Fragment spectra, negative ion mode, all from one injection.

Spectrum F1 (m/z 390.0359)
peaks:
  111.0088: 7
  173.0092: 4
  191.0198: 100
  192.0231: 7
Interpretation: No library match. Formula candidates: C16H12ClF3NO5- (score 0.22, explains 100%); C17H10F2N3O4S- (score 0.11, explains 100%). By mass alone: 111.0088 C5H3O3-.

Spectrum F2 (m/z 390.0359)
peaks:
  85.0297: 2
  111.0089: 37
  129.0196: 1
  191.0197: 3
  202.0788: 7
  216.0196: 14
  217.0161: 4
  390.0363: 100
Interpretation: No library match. Formula candidates: C16H12ClF3NO5- (score 0.22, explains 100%). By mass alone: 111.0089 C5H3O3-.

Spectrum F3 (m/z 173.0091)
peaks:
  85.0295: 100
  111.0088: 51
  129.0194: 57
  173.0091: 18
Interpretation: Likely Aconitic acid, O=C(O)C=C(CC(=O)O)C(=O)O (C6H6O6, [M-H]-). Class: Carboxylic acids and derivatives. (p = 0.88).
Fragment ions: 173.0091 C6H5O6- precursor; 129.0194 C5H5O4- (CO2 lost); 111.0088 C5H3O3- (CH2O3 lost); 85.0295 C4H5O2- (C2O4 lost)
Ranked candidates for C6H6O6 [M-H]-: Aconitic acid, O=C(O)C=C(CC(=O)O)C(=O)O 88%; none of these 12%
